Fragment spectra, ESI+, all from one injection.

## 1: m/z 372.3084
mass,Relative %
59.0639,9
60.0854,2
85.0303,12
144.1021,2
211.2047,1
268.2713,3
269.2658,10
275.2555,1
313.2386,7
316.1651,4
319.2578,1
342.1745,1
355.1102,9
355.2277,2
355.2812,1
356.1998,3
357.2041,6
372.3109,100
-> Composition C21H42NO4+; not identified further. RT 61 s.

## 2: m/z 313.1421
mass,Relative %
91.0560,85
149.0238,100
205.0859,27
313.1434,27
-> Likely Benzyl butyl phthalate, CCCCOC(=O)c1ccccc1C(=O)OCc1ccccc1 or a close isomer (C19H20O4, [M+H]+). Likely class: Benzene and substituted derivatives. RT 66 s.
Assigned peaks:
  m/z 149.0238 C8H5O3+ loss of C11H16O
  m/z 205.0859 C12H13O3+ loss of C7H8O
  m/z 313.1434 C19H21O4+ (precursor)
Possible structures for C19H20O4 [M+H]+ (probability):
  Benzyl butyl phthalate, CCCCOC(=O)c1ccccc1C(=O)OCc1ccccc1 (0.45)
  not listed (0.55)

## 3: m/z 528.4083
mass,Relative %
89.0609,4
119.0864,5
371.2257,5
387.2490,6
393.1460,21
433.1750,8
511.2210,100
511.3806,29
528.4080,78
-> Composition C26H58NO9+; not identified further. This scan alone may not settle the call. Much of the strong signal is not assigned to this ion. RT 67 s.

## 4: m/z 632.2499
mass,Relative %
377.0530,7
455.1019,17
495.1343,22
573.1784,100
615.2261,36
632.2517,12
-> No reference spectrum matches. Candidate ion formulas, none certain: C41H34N3O4+ (score 0.26, explains 96%); C32H42NO10S+ (score 0.14, explains 96%). Mass differences fit NH3 to 615.2261, C3H9N to 573.1784. RT 72 s.

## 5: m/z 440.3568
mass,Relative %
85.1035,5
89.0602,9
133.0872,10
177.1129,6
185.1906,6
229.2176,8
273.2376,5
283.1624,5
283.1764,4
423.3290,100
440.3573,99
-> [M+NH4]+ of C22H46O7; a weak lead is CCCCCCCCCCOCCOCCOCCOCCOCCOCCO or something close to it. Likely class: Organooxygen compounds. RT 73 s.
Assigned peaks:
  m/z 89.0602 C4H9O2+
  m/z 177.1129 C8H17O4+
  m/z 185.1906 C12H25O+
  m/z 229.2176 C14H29O2+
  m/z 283.1764 C12H27O7+ loss of C10H23N
  m/z 423.3290 C22H47O7+ loss of NH3
  m/z 440.3573 C22H50NO7+ (precursor)
Possible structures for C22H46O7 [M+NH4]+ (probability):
  CCCCCCCCCCOCCOCCOCCOCCOCCOCCO (0.54)
  CCCCCC(CCC)COCCOCCOCCOCCOCCOCCO (0.04)
  CCCCCCCC(C)COCCOCCOCCOCCOCCOCCO (0.04)
  CC(C)CCCCCCCOCCOCCOCCOCCOCCOCCO (0.03)
  not listed (0.35)

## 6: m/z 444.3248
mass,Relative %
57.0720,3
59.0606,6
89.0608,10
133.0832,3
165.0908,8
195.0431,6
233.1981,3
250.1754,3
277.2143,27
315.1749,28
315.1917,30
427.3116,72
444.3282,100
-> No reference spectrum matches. No confident formula. By mass alone: 89.0608 C4H9O2+, 59.0606 C2H7N2+. RT 74 s.

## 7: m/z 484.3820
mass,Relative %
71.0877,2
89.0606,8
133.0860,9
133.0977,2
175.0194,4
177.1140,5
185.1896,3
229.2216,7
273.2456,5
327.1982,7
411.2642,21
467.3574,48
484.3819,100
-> C24H54NO8+; most likely C24H50O8 as [M+NH4]+. No structure assigned. Likely class: Organooxygen compounds. This scan alone may not settle the call. RT 74 s.
Assigned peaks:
  m/z 89.0606 C4H9O2+
  m/z 133.0860 C6H13O3+
  m/z 177.1140 C11H15NO+•
  m/z 185.1896 C12H25O+
  m/z 467.3574 C24H51O8+ loss of NH3
  m/z 484.3819 C24H54NO8+ (precursor)
Possible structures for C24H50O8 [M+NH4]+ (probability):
  CCCCCCCCCCOCCOCCOCCOCCOCCOCCOCCO (0.46)
  CC(C)CCCCCCCOCCOCCOCCOCCOCCOCCOCCO (0.05)
  not listed (0.49)

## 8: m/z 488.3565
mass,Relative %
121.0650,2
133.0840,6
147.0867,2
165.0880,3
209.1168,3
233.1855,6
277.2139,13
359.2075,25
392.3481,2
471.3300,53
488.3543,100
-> [M+NH4]+ of C26H46O7, probably CC(C)(C)CC(C)(C)c1ccc(OCCOCCOCCOCCOCCOCCO)cc1. Likely class: Benzene and substituted derivatives. RT 74 s.
Assigned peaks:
  m/z 121.0650 C8H9O+
  m/z 209.1168 C12H17O3+
  m/z 359.2075 C18H31O7+ loss of C8H19N
  m/z 471.3300 C26H47O7+ loss of NH3
  m/z 488.3543 C26H50NO7+ (precursor)
Possible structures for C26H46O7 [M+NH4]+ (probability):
  CC(C)(C)CC(C)(C)c1ccc(OCCOCCOCCOCCOCCOCCO)cc1 (0.77)
  not listed (0.23)

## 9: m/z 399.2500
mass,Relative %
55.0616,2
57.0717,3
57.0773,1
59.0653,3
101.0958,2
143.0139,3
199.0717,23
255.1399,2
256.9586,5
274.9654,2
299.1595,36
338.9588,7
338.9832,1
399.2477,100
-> Composition C18H40O7P+; not identified further. RT 76 s.

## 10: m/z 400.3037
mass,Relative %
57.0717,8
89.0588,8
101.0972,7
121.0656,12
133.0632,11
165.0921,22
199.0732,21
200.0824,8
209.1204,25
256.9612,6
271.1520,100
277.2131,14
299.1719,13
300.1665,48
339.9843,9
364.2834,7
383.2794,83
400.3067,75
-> Composition C22H42NO5+; not identified further. This scan alone may not settle the call. RT 76 s.

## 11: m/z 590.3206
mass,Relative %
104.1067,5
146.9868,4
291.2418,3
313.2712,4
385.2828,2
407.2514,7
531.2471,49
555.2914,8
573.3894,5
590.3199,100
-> A weak lead: LPC 22:6, C30H50NO7P, [M+Na]+. RT 77 s.
Assigned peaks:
  m/z 104.1067 C5H14NO+
  m/z 385.2828 C20H43NaO3P+
  m/z 531.2471 C27H41NaO7P+ loss of C3H9N
  m/z 590.3199 C30H50NNaO7P+ (precursor)

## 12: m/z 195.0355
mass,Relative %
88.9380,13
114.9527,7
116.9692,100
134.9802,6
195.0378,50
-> Likely inorganic or metal-containing ion. RT 78 s.

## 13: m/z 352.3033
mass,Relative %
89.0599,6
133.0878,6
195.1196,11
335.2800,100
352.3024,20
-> Ion formula probably C18H42NO5+. The call may need more than this one scan. RT 79 s.
Assigned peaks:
  m/z 335.2800 C18H39O5+ loss of NH3
  m/z 352.3024 C18H42NO5+ (precursor)
Possible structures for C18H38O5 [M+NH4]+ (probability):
  2-[2-[2-(2-decoxyethoxy)ethoxy]ethoxy]ethanol, CCCCCCCCCCOCCOCCOCCOCCO (0.20)
  2-[2-[2-(2-decan-2-yloxyethoxy)ethoxy]ethoxy]ethanol, CCCCCCCCC(C)OCCOCCOCCOCCO (0.11)
  not listed (0.69)

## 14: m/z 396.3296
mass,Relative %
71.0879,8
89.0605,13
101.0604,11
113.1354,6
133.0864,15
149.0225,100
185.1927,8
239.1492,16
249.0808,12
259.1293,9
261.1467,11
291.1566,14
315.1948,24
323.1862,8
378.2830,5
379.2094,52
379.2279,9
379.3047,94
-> Composition C20H46NO6+; not identified further. This scan alone may not settle the call. RT 79 s.

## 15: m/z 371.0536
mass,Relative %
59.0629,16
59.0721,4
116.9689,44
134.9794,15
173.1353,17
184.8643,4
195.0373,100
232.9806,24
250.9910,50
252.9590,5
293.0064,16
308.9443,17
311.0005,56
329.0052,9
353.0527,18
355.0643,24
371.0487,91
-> Likely metal adduct ion. This scan alone may not settle the call. RT 84 s.

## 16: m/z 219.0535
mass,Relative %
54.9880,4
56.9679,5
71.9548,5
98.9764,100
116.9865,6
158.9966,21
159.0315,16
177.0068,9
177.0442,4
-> Likely metal adduct ion. RT 89 s.

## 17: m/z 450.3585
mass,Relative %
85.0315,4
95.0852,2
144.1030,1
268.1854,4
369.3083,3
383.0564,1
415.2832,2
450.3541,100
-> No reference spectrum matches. No confident formula. By mass alone: 144.1030 C7H14NO2+, 95.0852 C7H11+. RT 89 s.

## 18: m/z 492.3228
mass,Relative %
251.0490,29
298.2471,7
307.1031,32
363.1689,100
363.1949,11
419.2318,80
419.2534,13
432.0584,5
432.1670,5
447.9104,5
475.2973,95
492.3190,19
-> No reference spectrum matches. Candidate ion formulas, none certain: C30H42N3O3+ (score 0.14, explains 69%). Mass differences fit NH3 to 475.2973. RT 90 s.

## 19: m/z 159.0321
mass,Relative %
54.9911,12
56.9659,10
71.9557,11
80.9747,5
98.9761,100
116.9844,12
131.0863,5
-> Likely inorganic or metal-containing ion. RT 91 s.

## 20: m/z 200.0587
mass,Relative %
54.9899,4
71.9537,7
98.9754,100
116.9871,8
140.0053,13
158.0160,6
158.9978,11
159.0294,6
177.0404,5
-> Likely calcium adduct ion: CaC7H14NO3+. RT 91 s.

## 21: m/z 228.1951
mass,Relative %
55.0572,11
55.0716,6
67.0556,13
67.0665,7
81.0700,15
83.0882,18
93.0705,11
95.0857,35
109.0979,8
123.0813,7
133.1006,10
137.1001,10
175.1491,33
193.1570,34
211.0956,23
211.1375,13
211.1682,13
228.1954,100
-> Composition C13H26NO2+; not identified further. This scan alone may not settle the call. RT 91 s.

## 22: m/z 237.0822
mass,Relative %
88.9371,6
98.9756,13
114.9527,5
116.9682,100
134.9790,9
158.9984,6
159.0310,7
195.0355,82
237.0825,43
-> Likely calcium adduct ion: CaC8H21O3S+. RT 92 s.

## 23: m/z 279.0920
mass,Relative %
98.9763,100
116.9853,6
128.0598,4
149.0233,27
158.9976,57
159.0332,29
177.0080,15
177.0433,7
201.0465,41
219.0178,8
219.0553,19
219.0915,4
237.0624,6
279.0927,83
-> Composition C18H16OP+; not identified further. Much of the strong signal is not assigned to this ion. RT 92 s.

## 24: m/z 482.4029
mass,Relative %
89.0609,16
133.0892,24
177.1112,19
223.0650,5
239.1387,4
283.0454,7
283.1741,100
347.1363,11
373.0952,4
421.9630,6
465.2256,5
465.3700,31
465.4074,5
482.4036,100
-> Ion formula probably C25H56NO7+. The call may need more than this one scan. RT 93 s.
Assigned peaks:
  m/z 283.1741 C12H27O7+ loss of C13H29N
  m/z 482.4036 C25H56NO7+ (precursor)

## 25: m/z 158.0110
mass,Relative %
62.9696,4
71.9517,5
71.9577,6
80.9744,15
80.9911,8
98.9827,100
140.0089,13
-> Likely inorganic or metal-containing ion. RT 94 s.

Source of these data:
Organism or sample type: Mus musculus
Sample: method: positive ion mode; health: diabetic; genotype: db/db diabetic; material: Retina
Study: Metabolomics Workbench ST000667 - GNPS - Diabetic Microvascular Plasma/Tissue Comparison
